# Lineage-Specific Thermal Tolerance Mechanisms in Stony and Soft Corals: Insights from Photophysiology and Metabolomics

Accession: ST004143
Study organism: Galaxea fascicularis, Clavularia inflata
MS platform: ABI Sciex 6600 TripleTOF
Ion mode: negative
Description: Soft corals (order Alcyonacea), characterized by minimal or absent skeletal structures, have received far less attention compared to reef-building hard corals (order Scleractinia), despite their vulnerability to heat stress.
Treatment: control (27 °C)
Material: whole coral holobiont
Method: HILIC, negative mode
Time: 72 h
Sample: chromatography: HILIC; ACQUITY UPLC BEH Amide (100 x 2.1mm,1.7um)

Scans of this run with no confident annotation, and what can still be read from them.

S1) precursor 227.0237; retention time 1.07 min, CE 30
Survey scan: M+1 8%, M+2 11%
96.9602 [100%] [HO4S- (C6H10O3 lost)], 227.0245 [75%] [C6H11O7S- precursor]
What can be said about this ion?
C6H11O7S-; most likely C6H12O7S as [M-H]-. No structure assigned.

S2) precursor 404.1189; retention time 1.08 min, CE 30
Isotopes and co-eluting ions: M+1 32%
43.0192 [5%] [C2H3O-], 45.0344 [39%] [C2H5O-], 89.0235 [100%] [C3H5O3-], 112.0416 [32%] [C5H6NO2-],
117.0198 [80%] [C4H5O4-], 136.0398 [8%] [C7H6NO2-], 143.0335 [4%] [C6H7O4-], 166.0552 [5%]
What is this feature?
Best ion formula, uncertain: C16H22NO11-.

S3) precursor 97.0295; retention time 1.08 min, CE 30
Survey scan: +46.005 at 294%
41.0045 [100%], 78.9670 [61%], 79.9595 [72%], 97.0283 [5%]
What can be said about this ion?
Best ion formula, uncertain: C5H5O2-.

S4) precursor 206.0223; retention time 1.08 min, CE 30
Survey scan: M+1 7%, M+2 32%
43.0187 [79%] [C2H3O- (C5H6ClNO3 lost)], 45.0353 [100%] [C2H5O- (C5H4ClNO3 lost)], 61.9920 [13%], 79.9559 [30%],
80.9690 [45%], 122.0708 [27%], 124.0088 [46%], 149.0072 [10%]
Identity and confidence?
Best ion formula, uncertain: C7H9ClNO4-. Another ion of the same compound would help confirm this.

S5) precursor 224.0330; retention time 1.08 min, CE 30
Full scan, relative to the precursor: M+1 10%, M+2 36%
43.0190 [6%] [C2H3O- (C5H8ClNO4 lost)], 57.0348 [18%] [C3H5O- (C4H6ClNO4 lost)], 59.0157 [22%], 69.0360 [7%] [C4H5O- (C3H6ClNO4 lost)],
71.0137 [38%] [C3H3O2- (C4H8ClNO3 lost)], 73.0335 [6%], 81.0355 [8%] [C5H5O- (C2H6ClNO4 lost)], 83.0146 [8%] [C4H3O2- (C3H8ClNO3 lost)],
97.0282 [100%] [C5H5O2- (C2H6ClNO3 lost)], 113.0247 [31%] [C5H5O3- (C2H6ClNO2 lost)], 115.0417 [19%], 125.0221 [8%],
143.0372 [23%], 161.0457 [63%] [C6H9O5- (CH2ClN lost)]
Which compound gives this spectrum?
C7H11ClNO5-; most likely C7H11NO5 as [M+Cl]-. No structure assigned.
Ranked candidates for C7H11NO5 [M+Cl]-: N#CC1(O)CC(O)C(O)C(O)C1O (in silico), p=16%; other, p=84%

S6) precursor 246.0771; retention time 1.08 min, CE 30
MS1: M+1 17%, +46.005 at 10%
52.0199 [61%] [C3H2N- (C10H10O4 lost)], 59.0124 [97%] [C2H3O2- (C11H9NO2 lost)], 71.0132 [53%] [C3H3O2- (C10H9NO2 lost)], 72.0177 [71%],
96.9619 [62%], 141.0207 [100%], 144.0489 [76%], 145.0325 [76%],
150.0333 [77%]
Best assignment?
Best ion formula, uncertain: C13H12NO4-. Another ion of the same compound would help confirm this.

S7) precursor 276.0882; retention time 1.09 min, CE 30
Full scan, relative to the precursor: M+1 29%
87.0079 [100%] [C3H3O3- (C11H11NO2 lost)], 115.0428 [44%], 128.0517 [27%] [C9H6N- (C5H8O5 lost)], 130.0349 [35%],
151.0246 [46%], 158.0312 [30%], 159.0295 [38%] [C6H7O5- (C8H7N lost)], 163.0785 [26%],
172.0441 [65%], 173.0564 [40%], 174.0542 [29%] [C10H8NO2- (C4H6O3 lost)], 188.0705 [42%] [C11H10NO2- (C3H4O3 lost)],
203.0657 [41%], 219.0612 [28%]
Annotation?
Best ion formula, uncertain: C14H14NO5-. A better scan would help confirm this.

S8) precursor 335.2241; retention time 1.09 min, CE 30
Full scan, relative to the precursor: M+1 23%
43.0199 [51%] [C2H3O-], 59.0149 [47%] [C2H3O2-], 69.0350 [42%] [C4H5O-], 84.0218 [68%],
123.0822 [48%] [C8H11O-], 125.0966 [46%] [C8H13O-], 134.0738 [67%], 147.0818 [100%] [C10H11O- (C10H20O3 lost)],
151.0778 [44%] [C9H11O2- (C11H20O2 lost)], 155.0725 [56%] [C8H11O3- (C12H20O lost)], 161.1001 [36%], 169.0853 [69%] [C9H13O3- (C11H18O lost)],
219.1741 [39%] [C15H23O- (C5H8O3 lost)], 255.2085 [55%]
Best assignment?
C20H31O4-; most likely C20H32O4 as [M-H]-. No structure assigned.

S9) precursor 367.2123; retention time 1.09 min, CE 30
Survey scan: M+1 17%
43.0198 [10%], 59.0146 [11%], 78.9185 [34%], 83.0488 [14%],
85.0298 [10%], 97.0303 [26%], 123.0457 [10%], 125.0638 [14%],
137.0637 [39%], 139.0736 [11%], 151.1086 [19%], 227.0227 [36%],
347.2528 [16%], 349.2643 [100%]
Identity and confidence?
The ion is C20H31O6-. A better scan would help confirm this. Some main peaks are unassigned, so the spectrum may be mixed.

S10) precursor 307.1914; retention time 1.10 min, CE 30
43.0176 [14%] [C2H3O-], 45.0351 [100%] [C2H5O-], 46.0378 [10%], 61.9898 [7%],
89.0242 [71%] [C3H5O3-], 90.0270 [28%], 97.0283 [7%] [C5H5O2-], 97.0655 [6%] [C6H9O-],
116.9279 [10%], 117.0168 [24%], 118.0219 [7%], 137.0996 [5%],
143.0350 [6%] [C6H7O4- (C12H20 lost)], 162.0527 [8%]
Best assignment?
Best ion formula, uncertain: C18H27O4-. The spectrum may be mixed.

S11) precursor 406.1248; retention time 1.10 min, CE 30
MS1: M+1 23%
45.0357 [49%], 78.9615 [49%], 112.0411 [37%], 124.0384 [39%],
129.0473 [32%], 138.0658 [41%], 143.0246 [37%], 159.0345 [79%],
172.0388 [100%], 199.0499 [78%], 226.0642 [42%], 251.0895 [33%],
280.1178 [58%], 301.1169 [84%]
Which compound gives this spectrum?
Losses from the precursor: C6H12O6 to 226.0642. Fragments with one fitting formula: 112.0411 C5H6NO2-, 45.0357 C2H5O-.

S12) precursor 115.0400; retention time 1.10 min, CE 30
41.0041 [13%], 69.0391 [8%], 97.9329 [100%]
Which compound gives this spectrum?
The ion is C5H7O3-. Some main peaks are unassigned, so the spectrum may be mixed. The spectrum may be mixed.

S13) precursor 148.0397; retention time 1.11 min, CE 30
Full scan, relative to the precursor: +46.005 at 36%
41.9984 [49%] [CNO- (C7H6O lost)], 43.0200 [41%] [C2H3O- (C6H3NO lost)], 67.0198 [93%] [C4H3O- (C4H3NO lost)], 70.0300 [100%]
Identity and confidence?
C8H6NO2-; most likely C8H7NO2 as [M-H]-. No structure assigned.

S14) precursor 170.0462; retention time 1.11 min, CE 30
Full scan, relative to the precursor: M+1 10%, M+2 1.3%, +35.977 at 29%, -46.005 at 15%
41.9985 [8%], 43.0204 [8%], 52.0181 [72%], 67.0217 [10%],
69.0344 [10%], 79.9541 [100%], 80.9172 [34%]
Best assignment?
Best ion formula, uncertain: C7H8NO4-. Another ion of the same compound would help confirm this. Some main peaks are unassigned, so the spectrum may be mixed.

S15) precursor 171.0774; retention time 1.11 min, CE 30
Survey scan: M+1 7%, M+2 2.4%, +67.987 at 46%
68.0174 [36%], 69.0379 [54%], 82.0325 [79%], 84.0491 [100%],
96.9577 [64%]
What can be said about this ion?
Best ion formula, uncertain: C7H11N2O3-. Some main peaks are unassigned, so the spectrum may be mixed.

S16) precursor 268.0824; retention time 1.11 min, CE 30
65.9988 [63%] [C3NO-], 78.9189 [100%], 112.0393 [45%] [C5H6NO2- (C7H8O4 lost)]
Identity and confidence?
Best ion formula, uncertain: C12H14NO6-. Another ion of the same compound would help confirm this. The spectrum may be mixed.

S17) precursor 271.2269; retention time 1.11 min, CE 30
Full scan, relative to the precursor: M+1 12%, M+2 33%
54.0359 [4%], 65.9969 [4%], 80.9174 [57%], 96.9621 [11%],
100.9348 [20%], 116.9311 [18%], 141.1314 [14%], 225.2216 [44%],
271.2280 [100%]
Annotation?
The ion is C16H31O3-. A better scan would help confirm this.

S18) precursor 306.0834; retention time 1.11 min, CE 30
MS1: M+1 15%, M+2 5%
43.0193 [23%] [C2H3O-], 45.0353 [100%] [C2H5O-], 89.0240 [72%] [C3H5O3-], 97.0286 [5%] [C5H5O2-],
116.9274 [5%], 117.0194 [34%] [C4H5O4- (C7H11NO5 lost)], 143.0342 [6%] [C6H7O4- (C5H9NO5 lost)], 161.0440 [8%] [C6H9O5- (C5H7NO4 lost)]
What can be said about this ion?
Best ion formula, uncertain: C11H16NO9-.

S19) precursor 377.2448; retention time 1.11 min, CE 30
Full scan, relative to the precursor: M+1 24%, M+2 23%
78.9588 [12%] [O3P-], 83.0512 [1%] [C5H7O-], 100.9274 [1%], 126.0553 [3%],
127.0594 [3%], 134.9825 [1%], 143.0316 [1%], 183.1058 [1%],
188.0017 [3%], 199.1048 [1%], 314.0012 [1%], 377.2461 [100%] [C19H38O5P- precursor]
What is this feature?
C19H38O5P-; most likely C19H39O5P as [M-H]-. No structure assigned. A better scan would help confirm this.
Ranked candidates for C19H39O5P [M-H]-: CCCCCCCCCCCCCCCCOCC1COP(=O)(O)O1, p=11%; other, p=89%

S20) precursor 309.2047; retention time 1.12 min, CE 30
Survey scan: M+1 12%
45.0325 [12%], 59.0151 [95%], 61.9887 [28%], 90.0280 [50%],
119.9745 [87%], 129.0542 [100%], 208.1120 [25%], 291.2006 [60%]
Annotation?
Best ion formula, uncertain: C18H29O4-. A better scan would help confirm this.

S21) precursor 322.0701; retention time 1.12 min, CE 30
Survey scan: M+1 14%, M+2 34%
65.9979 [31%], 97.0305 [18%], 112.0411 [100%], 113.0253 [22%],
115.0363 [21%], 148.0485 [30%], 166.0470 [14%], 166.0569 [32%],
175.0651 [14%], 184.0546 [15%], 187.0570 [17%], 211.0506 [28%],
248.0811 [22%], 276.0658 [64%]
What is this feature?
Losses from the precursor: CH2O2 to 276.0658. Fragments with one fitting formula: 113.0253 C5H5O3-, 112.0411 C5H6NO2-, 97.0305 C5H5O2-. Commonly read as 113.0253 (hexuronic acid or hexose fragment), though other structures fit. Candidate ion formulas, none certain: C10H16N3O7S-, score 0.35.

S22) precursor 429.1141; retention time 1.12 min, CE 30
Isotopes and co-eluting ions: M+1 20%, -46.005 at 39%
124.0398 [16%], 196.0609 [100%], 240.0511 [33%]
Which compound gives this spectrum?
Candidate ion formulas, none certain: C17H21N2O11-, score 0.62. If C17H21N2O11-: peaks explained: 240.0511 C10H10NO6-, 196.0609 C9H10NO4-, 124.0398 C6H6NO2-.

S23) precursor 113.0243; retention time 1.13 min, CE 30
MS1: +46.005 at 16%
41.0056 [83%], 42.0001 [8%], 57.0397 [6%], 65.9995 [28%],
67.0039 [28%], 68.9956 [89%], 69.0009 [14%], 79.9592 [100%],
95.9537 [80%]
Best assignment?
The ion is C5H5O3-. A better scan would help confirm this. Some main peaks are unassigned, so the spectrum may be mixed.

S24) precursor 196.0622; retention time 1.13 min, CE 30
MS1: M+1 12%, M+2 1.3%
40.0197 [59%] [C2H2N- (C7H8O4 lost)], 66.0362 [7%] [C4H4N- (C5H6O4 lost)], 67.0185 [54%] [C4H3O- (C5H7NO3 lost)], 69.0339 [36%] [C4H5O- (C5H5NO3 lost)],
71.0141 [37%] [C3H3O2- (C6H7NO2 lost)], 83.0145 [10%] [C4H3O2- (C5H7NO2 lost)], 85.0293 [9%] [C4H5O2- (C5H5NO2 lost)], 97.0282 [100%] [C5H5O2- (C4H5NO2 lost)],
109.0276 [9%], 111.0455 [19%] [C6H7O2- (C3H3NO2 lost)], 124.0397 [20%] [C6H6NO2- (C3H4O2 lost)], 125.0231 [8%] [C6H5O3- (C3H5NO lost)],
139.0382 [12%] [C7H7O3- (C2H3NO lost)], 148.0398 [27%] [C8H6NO2- (CH4O2 lost)]
Best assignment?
C9H10NO4-; most likely C9H11NO4 as [M-H]-. No structure assigned.

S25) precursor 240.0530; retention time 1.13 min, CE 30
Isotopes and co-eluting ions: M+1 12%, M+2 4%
40.0195 [22%] [C2H2N-], 67.0193 [21%] [C4H3O- (C6H7NO5 lost)], 69.0347 [9%] [C4H5O- (C6H5NO5 lost)], 71.0137 [19%] [C3H3O2- (C7H7NO4 lost)],
83.0131 [10%] [C4H3O2- (C6H7NO4 lost)], 97.0290 [61%] [C5H5O2- (C5H5NO4 lost)], 111.0456 [11%] [C6H7O2- (C4H3NO4 lost)], 124.0405 [100%] [C6H6NO2- (C4H4O4 lost)],
125.0239 [11%] [C6H5O3- (C4H5NO3 lost)], 136.0417 [9%] [C7H6NO2- (C3H4O4 lost)], 139.0398 [23%] [C7H7O3- (C3H3NO3 lost)], 148.0406 [84%] [C8H6NO2- (C2H4O4 lost)],
166.0501 [8%] [C8H8NO3- (C2H2O3 lost)], 196.0605 [12%] [C9H10NO4- (CO2 lost)]
Identity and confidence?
C10H10NO6-; most likely C10H11NO6 as [M-H]-. No structure assigned.

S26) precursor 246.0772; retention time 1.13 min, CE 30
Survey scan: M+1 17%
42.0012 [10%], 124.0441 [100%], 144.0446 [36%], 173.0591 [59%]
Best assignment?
Best ion formula, uncertain: C13H12NO4-. Some main peaks are unassigned, so the spectrum may be mixed.

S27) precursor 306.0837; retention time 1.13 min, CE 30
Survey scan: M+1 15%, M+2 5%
43.0194 [27%] [C2H3O-], 45.0351 [100%] [C2H5O-], 89.0241 [87%] [C3H5O3-], 97.0289 [5%] [C5H5O2-],
116.9287 [5%], 117.0193 [34%] [C4H5O4- (C7H11NO5 lost)], 143.0343 [8%] [C6H7O4- (C5H9NO5 lost)], 161.0454 [11%] [C6H9O5- (C5H7NO4 lost)]
Best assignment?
Best ion formula, uncertain: C11H16NO9-.

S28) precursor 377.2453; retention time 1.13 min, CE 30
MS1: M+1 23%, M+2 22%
61.9870 [1%], 71.0125 [1%] [C3H3O2-], 78.9584 [10%] [O3P-], 126.0560 [1%],
127.0606 [2%], 134.9877 [1%], 183.1009 [1%], 188.0043 [2%],
227.1978 [1%], 255.1987 [1%], 377.2447 [100%] [C19H38O5P- precursor]
What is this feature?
C19H38O5P-; most likely C19H39O5P as [M-H]-. No structure assigned. A better scan would help confirm this.
Ranked candidates for C19H39O5P [M-H]-: CCCCCCCCCCCCCCCCOCC1COP(=O)(O)O1, p=11%; other, p=89%

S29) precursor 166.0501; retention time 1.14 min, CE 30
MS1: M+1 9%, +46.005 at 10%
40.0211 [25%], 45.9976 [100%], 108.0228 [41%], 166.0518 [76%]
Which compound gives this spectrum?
Best ion formula, uncertain: C8H8NO3-. Some main peaks are unassigned, so the spectrum may be mixed.
